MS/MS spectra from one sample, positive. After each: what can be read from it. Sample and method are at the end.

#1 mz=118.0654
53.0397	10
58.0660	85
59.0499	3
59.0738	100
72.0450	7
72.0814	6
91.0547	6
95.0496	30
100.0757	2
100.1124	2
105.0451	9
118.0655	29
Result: The ion is C8H8N+. It comes off at 7.2 min.

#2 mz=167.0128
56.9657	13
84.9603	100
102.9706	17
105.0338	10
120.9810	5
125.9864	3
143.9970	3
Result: Reads as inorganic or metal-containing ion. It comes off at 7.2 min.

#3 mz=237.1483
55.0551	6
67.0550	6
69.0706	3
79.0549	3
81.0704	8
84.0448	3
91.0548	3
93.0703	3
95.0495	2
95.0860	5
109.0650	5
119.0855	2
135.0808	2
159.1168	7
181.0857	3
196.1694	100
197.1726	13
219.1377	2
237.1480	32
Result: Likely formula C14H20O3 ([M+H]+, ion C14H21O3+). Much of the strong signal is not assigned to this ion. It comes off at 7.3 min.

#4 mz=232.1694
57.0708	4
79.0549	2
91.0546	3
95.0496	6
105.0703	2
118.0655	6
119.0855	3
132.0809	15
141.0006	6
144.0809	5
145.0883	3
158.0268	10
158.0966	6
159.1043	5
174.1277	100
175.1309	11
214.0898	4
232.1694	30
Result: Likely formula C15H21NO ([M+H]+, ion C15H22NO+). It comes off at 7.3 min.
Fragment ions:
- 95.0496 C6H7O+
- 118.0655 C8H8N+
- 132.0809 C9H10N+
- 144.0809 C10H10N+
- 158.0966 C11H12N+
- 174.1277 C12H16N+
- 232.1694 precursor

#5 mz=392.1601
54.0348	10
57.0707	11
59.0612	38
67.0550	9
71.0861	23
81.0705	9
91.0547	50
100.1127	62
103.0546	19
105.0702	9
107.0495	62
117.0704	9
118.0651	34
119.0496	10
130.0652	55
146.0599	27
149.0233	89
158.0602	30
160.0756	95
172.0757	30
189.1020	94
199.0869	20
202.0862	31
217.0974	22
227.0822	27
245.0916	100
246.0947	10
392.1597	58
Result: Tentative composition C22H22N3O4+. It comes off at 7.3 min.
Candidates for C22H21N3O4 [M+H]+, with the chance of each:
- N#CCCOc1ccc(C2OC(c3c[nH]c4ccccc34)C(=O)NC2CO)cc1: 21%
- N#CCCOc1ccc(C(O)C2COC(c3c[nH]c4ccccc34)C(=O)N2)cc1: 5%
- something else: 74%
Fragment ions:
- 54.0348 C3H4N+
- 57.0707 C4H9+
- 59.0612 C2H7N2+
- 67.0550 C5H7+
- 71.0861 C5H11+
- 81.0705 C6H9+
- 91.0547 C7H7+
- 100.1127 C6H14N+
- 103.0546 C8H7+
- 105.0702 C8H9+
- 107.0495 C7H7O+
- 117.0704 C9H9+
- 118.0651 C8H8N+
- 119.0496 C8H7O+
- 130.0652 C9H8N+
- 146.0599 C9H8NO+
- 149.0233 C8H5O3+
- 158.0602 C10H8NO+
- 160.0756 C10H10NO+
- 172.0757 C11H10NO+
- 189.1020 C11H13N2O+
- 199.0869 C12H11N2O+
- 202.0862 C12H12NO2+
- 217.0974 C12H13N2O2+
- 227.0822 C13H11N2O2+
- 245.0916 C13H13N2O3+
- 392.1597 precursor

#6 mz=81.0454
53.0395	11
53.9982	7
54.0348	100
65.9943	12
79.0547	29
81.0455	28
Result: Precursor loses HCN to 54.0348. No formula scored well. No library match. It comes off at 7.3 min.

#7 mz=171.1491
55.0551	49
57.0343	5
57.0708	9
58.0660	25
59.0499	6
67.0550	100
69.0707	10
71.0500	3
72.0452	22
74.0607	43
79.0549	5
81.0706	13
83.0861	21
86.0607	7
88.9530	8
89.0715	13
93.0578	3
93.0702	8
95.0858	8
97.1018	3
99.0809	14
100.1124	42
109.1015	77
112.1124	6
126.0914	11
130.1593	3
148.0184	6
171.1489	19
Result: Likely formula C9H18N2O ([M+H]+, ion C9H19N2O+). It comes off at 7.4 min.
Fragment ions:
- 55.0551 C4H7+
- 57.0343 C3H5O+
- 57.0708 C4H9+
- 58.0660 C3H8N+
- 59.0499 C3H7O+
- 67.0550 C5H7+
- 69.0707 C5H9+
- 72.0452 C3H6NO+
- 74.0607 C3H8NO+
- 79.0549 C6H7+
- 81.0706 C6H9+
- 83.0861 C6H11+
- 86.0607 C4H8NO+
- 89.0715 C3H9N2O+
- 93.0702 C7H9+
- 95.0858 C7H11+
- 99.0809 C6H11O+
- 100.1124 C6H14N+
- 109.1015 C8H13+
- 112.1124 C7H14N+
- 126.0914 C7H12NO+
- 171.1489 precursor

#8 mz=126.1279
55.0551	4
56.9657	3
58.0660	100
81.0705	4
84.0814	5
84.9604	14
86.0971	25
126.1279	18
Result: Tentative composition C8H16N+. It comes off at 7.5 min.
Fragment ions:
- 55.0551 C4H7+
- 58.0660 C3H8N+
- 81.0705 C6H9+
- 84.0814 C5H10N+
- 86.0971 C5H12N+
- 126.1279 precursor

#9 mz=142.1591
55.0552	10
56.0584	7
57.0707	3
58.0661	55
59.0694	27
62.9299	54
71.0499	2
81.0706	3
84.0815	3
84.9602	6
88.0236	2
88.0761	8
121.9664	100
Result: The ion is C9H20N+. This scan alone may not settle the call. Much of the strong signal is not assigned to this ion. It comes off at 7.5 min.

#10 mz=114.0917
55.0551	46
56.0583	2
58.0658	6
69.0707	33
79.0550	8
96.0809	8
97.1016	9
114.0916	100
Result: [M+H]+ of C6H11NO, probably Caprolactam, OC1=NCCCCC1. It comes off at 7.5 min.
Candidates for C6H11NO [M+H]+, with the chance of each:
- Caprolactam, OC1=NCCCCC1: 79%
- something else: 21%
Fragment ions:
- 55.0551 C4H7+
- 58.0658 C3H8N+
- 69.0707 C5H9+
- 79.0550 C6H7+
- 96.0809 C6H10N+
- 114.0916 precursor

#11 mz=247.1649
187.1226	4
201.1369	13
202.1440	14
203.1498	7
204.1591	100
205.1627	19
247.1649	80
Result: Precursor loses HNCO to 204.1591, CH3NO to 202.1440. No formula scored well. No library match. It comes off at 7.6 min.

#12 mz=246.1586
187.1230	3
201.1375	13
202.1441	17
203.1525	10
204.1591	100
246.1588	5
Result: Precursor loses HNCO to 203.1525, CH3NO to 201.1375. No formula scored well. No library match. It comes off at 7.6 min.

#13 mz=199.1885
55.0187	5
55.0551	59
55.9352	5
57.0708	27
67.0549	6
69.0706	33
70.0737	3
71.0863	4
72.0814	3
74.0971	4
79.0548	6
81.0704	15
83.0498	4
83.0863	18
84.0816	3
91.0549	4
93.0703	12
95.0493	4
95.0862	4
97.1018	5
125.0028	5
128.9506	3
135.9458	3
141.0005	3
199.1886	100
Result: The ion is C12H24NO+. The selected precursor is its M+1 isotope peak. It comes off at 7.7 min.

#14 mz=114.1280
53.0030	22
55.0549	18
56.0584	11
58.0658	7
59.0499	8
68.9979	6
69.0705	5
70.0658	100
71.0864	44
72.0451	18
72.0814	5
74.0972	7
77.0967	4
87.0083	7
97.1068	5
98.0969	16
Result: Tentative composition C7H16N+. It comes off at 7.7 min.
Fragment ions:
- 55.0549 C4H7+
- 58.0658 C3H8N+
- 69.0705 C5H9+
- 70.0658 C4H8N+
- 71.0864 C5H11+
- 72.0814 C4H10N+
- 74.0972 C4H12N+
- 98.0969 C6H12N+

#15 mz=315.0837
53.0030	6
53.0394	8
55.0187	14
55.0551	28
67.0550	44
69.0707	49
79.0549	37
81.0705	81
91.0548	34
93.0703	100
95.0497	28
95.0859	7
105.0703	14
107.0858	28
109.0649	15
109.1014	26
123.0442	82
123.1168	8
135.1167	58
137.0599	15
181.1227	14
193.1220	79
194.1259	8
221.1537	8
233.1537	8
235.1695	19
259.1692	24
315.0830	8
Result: [M+K]+ of C12H20O7; best candidate, uncertain: Triethyl citrate, CCOC(=O)CC(O)(CC(=O)OCC)C(=O)OCC. Another ion of the same compound would help confirm this. It comes off at 7.8 min.
Fragment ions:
- 53.0030 C3HO+
- 53.0394 C4H5+
- 55.0187 C3H3O+
- 55.0551 C4H7+
- 67.0550 C5H7+
- 69.0707 C5H9+
- 79.0549 C6H7+
- 81.0705 C6H9+
- 91.0548 C7H7+
- 93.0703 C7H9+
- 95.0497 C6H7O+
- 95.0859 C7H11+
- 105.0703 C8H9+
- 107.0858 C8H11+
- 109.0649 C7H9O+
- 109.1014 C8H13+
- 123.0442 C7H7O2+
- 123.1168 C9H15+
- 135.1167 C10H15+
- 137.0599 C8H9O2+
- 181.1227 C11H17O2+
- 315.0830 precursor

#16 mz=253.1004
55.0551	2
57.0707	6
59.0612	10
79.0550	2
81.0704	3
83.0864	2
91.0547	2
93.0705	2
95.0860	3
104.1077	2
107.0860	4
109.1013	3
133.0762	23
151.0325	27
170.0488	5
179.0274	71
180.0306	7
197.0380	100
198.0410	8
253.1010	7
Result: Likely formula C12H16N2O2S ([M+H]+, ion C12H17N2O2S+). It comes off at 7.8 min.
Fragment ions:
- 57.0707 C4H9+
- 59.0612 C2H7N2+
- 133.0762 C8H9N2+
- 151.0325 C7H7N2S+
- 179.0274 C8H7N2OS+
- 197.0380 C8H9N2O2S+
- 253.1010 precursor

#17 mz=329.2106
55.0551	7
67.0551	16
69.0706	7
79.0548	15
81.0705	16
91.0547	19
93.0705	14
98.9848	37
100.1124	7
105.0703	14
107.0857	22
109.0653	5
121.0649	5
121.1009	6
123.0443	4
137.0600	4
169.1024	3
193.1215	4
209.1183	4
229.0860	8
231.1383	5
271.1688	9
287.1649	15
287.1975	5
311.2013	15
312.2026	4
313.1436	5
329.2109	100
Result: Likely formula C21H28O3 ([M+H]+, ion C21H29O3+). Class: Benzopyrans. It comes off at 7.8 min.
Candidates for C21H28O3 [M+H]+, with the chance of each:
- CCCCCc1cc(O)c2c(c1)OC(C)(C)C1=C2CC(C)CC1=O: 11%
- CCCCCc1cc(O)c2c(c1)OC(C)(C)C1=C2C(=O)C(C)CC1: 5%
- something else: 84%
Fragment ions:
- 55.0551 C4H7+
- 67.0551 C5H7+
- 69.0706 C5H9+
- 79.0548 C6H7+
- 81.0705 C6H9+
- 91.0547 C7H7+
- 93.0705 C7H9+
- 105.0703 C8H9+
- 107.0857 C8H11+
- 109.0653 C7H9O+
- 121.0649 C8H9O+
- 121.1009 C9H13+
- 123.0443 C7H7O2+
- 137.0600 C8H9O2+
- 169.1024 C13H13+
- 209.1183 C12H17O3+
- 229.0860 C14H13O3+
- 231.1383 C15H19O2+
- 287.1649 C18H23O3+
- 311.2013 C21H27O2+
- 329.2109 precursor

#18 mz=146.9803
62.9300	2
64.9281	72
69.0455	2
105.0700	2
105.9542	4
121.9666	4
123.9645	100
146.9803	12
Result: Reads as inorganic or metal-containing ion. It comes off at 7.8 min.

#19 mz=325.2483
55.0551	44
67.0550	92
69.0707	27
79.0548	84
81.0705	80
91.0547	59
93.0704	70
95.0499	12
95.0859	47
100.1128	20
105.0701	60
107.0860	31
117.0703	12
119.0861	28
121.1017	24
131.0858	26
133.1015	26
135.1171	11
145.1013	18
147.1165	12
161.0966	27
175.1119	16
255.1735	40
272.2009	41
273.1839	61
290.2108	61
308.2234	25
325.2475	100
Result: Tentative composition C18H33N2O3+. It comes off at 7.9 min.
Fragment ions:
- 55.0551 C4H7+
- 67.0550 C5H7+
- 69.0707 C5H9+
- 79.0548 C6H7+
- 81.0705 C6H9+
- 91.0547 C7H7+
- 93.0704 C7H9+
- 95.0499 C6H7O+
- 95.0859 C7H11+
- 100.1128 C6H14N+
- 105.0701 C8H9+
- 107.0860 C8H11+
- 117.0703 C9H9+
- 119.0861 C9H11+
- 121.1017 C9H13+
- 131.0858 C10H11+
- 133.1015 C10H13+
- 135.1171 C10H15+
- 145.1013 C11H13+
- 147.1165 C11H15+
- 161.0966 C11H13O+
- 175.1119 C12H15O+
- 272.2009 C18H26NO+
- 308.2234 C18H30NO3+
- 325.2475 precursor

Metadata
Source given for the study: Water
Study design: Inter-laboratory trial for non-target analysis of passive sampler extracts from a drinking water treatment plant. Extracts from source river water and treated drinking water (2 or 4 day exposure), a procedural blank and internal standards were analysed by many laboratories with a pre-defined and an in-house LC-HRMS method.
Material: river water passive sampler extract
Method: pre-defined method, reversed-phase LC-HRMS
Keywords: Network
Accession: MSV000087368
